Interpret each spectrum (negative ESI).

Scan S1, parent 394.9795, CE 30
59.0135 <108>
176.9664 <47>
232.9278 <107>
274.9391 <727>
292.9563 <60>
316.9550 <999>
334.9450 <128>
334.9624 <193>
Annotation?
Likely inorganic or metal-containing ion. Eluted at 4.4 min.

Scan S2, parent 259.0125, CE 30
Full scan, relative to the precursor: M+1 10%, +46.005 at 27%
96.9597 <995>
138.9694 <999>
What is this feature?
Ion C6H11O9S-, likely [M-H]- of C6H12O9S; structure open. Eluted at 4.5 min.
Annotated peaks: 138.9694 C2H3O5S-; 96.9597 HO4S-
Possible structures for C6H12O9S [M-H]- (probability): 19% galactose 6-sulfate, O=S(=O)(O)OCC1OC(O)C(O)C(O)C1O; 6% 3-O-sulfo-galactopyranose, O=S(=O)(O)OC1C(O)C(O)OC(CO)C1O; 75% none of these

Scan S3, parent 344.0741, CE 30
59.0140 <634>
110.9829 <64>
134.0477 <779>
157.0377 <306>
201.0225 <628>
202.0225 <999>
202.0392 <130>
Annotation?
Small ions: 59.0140 C2H3O2-. Candidate ion formulas, none certain: C13H18N3O4S2-, score 0.36. The spectrum may be mixed. Eluted at 4.5 min.

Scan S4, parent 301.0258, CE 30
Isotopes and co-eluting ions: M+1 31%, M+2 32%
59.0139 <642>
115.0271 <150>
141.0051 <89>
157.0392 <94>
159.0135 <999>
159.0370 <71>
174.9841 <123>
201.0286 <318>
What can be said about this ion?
Small ions: 59.0139 C2H3O2-. Eluted at 4.5 min.

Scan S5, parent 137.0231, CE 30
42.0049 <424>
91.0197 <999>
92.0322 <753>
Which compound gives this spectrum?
Ion formula probably C7H5O3-. Some main peaks are unassigned, so the spectrum may be mixed. Eluted at 4.4 min.

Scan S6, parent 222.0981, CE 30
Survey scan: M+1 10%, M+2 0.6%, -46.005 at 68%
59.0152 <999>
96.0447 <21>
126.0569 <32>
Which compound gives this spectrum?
Composition C8H16NO6-; not identified further. A better scan would help confirm this. Eluted at 4.5 min.

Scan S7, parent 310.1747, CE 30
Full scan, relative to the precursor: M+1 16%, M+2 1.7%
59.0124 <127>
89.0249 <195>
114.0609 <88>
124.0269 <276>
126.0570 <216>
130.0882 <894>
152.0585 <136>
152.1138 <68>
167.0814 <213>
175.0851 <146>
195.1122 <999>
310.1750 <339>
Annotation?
Ion formula probably C15H24N3O4-. Eluted at 4.4 min.
Annotated peaks: 310.1750 C15H24N3O4- precursor; 167.0814 C8H11N2O2-; 152.0585 C7H8N2O2-•; 130.0882 C6H12NO2-; 126.0570 C6H8NO2-; 124.0269 C5H4N2O2-•; 89.0249 C3H5O3-

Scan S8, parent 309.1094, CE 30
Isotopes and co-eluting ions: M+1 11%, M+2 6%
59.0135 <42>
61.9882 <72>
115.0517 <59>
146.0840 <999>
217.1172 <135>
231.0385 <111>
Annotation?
Ion C11H21N2O6S-, likely [M-H]- of C11H22N2O6S; structure open. A better scan would help confirm this. Eluted at 4.5 min.
Annotated peaks: 146.0840 C9H10N2-•; 115.0517 C4H7N2O2-; 59.0135 C2H3O2-
Possible structures for C11H22N2O6S [M-H]- (probability): 18% CC(C)(CO)C(O)C(=O)NCCC(=O)NCCS(=O)O (in silico); 82% none of these

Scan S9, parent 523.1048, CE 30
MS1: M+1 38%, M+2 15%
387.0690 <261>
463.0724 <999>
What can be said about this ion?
Ion formula probably C23H23O14-. A better scan would help confirm this. Some main peaks are unassigned, so the spectrum may be mixed. Eluted at 4.5 min.

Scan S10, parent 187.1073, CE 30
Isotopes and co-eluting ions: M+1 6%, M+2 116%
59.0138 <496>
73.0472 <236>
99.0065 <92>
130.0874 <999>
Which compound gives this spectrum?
Tentatively Gly-Leu, CC(C)CC(NC(=O)CN)C(=O)O or a related isomer (C8H16N2O3, [M-H]-). Eluted at 4.5 min.
Annotated peaks: 130.0874 C6H12NO2- (C2H3NO lost); 59.0138 C2H3O2-
Possible structures for C8H16N2O3 [M-H]- (probability): 49% Gly-Leu, CC(C)CC(NC(=O)CN)C(=O)O; 4% Gly-Ile, CCC(C)C(NC(=O)CN)C(=O)O; 47% none of these

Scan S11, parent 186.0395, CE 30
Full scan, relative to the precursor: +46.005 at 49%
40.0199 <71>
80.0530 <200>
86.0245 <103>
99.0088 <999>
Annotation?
Ion formula probably C7H8NO5-. A better scan would help confirm this. Eluted at 4.5 min.
Annotated peaks: 99.0088 C4H3O3- (C3H5NO2 lost); 86.0245 C3H4NO2-; 40.0199 C2H2N-

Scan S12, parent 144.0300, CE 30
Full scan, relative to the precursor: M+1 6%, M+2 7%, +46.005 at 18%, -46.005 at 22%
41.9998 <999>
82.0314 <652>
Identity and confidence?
Ion formula probably C5H6NO4-. A better scan would help confirm this. Eluted at 4.5 min.

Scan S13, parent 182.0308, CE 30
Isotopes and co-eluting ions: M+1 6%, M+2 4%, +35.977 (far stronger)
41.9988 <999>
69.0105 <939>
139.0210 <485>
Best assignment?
Composition C5H4N5O3-; not identified further. Eluted at 4.5 min.
Annotated peaks: 69.0105 C2HN2O-; 41.9988 CNO-

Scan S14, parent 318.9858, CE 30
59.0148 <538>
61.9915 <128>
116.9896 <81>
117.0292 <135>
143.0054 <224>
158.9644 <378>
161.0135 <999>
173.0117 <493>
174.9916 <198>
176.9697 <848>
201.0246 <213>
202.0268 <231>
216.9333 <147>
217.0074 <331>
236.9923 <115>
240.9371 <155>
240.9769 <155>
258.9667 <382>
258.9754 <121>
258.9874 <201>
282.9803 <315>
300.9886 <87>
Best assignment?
Losses from the precursor: C2H4O2 to 258.9667. Small ions: 59.0148 C2H3O2-. Eluted at 4.6 min.

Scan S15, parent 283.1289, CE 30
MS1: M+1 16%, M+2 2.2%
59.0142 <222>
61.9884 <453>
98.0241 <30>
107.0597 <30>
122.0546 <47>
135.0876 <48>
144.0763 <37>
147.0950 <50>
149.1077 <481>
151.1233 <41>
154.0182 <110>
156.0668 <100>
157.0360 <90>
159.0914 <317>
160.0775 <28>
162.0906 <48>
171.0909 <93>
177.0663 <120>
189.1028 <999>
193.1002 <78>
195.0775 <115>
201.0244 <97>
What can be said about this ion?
Candidate ion formulas, none certain: C13H19N2O5-, score 0.75. If C13H19N2O5-: fragments: 195.0775 C9H11N2O3-, 189.1028 C11H13N2O-, 177.0663 C9H9N2O2-, 159.0914 C10H11N2-, 156.0668 C7H10NO3-, 151.1233 C9H15N2-, 149.1077 C9H13N2-, 59.0142 C2H3O2-. Eluted at 4.5 min.

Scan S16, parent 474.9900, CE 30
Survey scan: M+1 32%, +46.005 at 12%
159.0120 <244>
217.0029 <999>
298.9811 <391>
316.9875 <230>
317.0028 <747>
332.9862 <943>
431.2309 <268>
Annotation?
Likely inorganic or metal-containing ion. A better scan would help confirm this. Eluted at 4.5 min.

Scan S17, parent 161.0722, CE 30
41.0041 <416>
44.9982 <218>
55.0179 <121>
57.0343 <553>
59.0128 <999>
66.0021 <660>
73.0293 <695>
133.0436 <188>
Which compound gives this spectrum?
Small ions: 57.0343 C3H5O-, 55.0179 C3H3O-, 41.0041 C2HO-. The spectrum may be mixed. Eluted at 4.5 min.

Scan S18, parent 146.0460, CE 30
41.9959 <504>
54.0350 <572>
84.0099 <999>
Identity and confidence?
Ion C5H8NO4-, likely [M-H]- of C5H9NO4; structure open. Eluted at 4.5 min.
Annotated peaks: 84.0099 C3H2NO2- (C2H6O2 lost); 54.0350 C3H4N- (C2H4O4 lost)

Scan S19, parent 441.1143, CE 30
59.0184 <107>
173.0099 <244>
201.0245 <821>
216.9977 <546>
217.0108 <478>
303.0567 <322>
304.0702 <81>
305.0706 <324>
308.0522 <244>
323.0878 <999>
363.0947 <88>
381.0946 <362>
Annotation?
Losses from the precursor: C2H4O2 to 381.0946. Small ions: 173.0099 C6H5O6-. Eluted at 4.5 min.

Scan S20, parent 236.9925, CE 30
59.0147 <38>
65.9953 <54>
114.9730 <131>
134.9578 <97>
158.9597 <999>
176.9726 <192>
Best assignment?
Likely inorganic or metal-containing ion. Eluted at 4.4 min.

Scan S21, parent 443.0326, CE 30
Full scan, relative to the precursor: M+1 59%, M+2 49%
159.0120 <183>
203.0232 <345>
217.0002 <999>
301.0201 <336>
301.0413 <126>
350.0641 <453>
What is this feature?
No annotation. Eluted at 4.5 min.

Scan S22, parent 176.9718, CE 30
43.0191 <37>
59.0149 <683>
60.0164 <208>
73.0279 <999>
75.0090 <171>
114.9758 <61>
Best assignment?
No confident match or formula. The spectrum may be mixed. Eluted at 4.5 min.

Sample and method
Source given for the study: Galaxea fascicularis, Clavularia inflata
MS platform: ABI Sciex 6600 TripleTOF
Study design: Two symbiotic corals, the stony coral Galaxea fascicularis and the soft coral Clavularia inflata, were exposed to acute heat stress (33 °C for 72 h) or kept at 27 °C. Whole holobiont metabolomes were compared to identify lineage-specific thermal responses.
This injection: method: HILIC, negative mode; treatment: control (27 °C); time: 72 h; material: whole coral holobiont
Study: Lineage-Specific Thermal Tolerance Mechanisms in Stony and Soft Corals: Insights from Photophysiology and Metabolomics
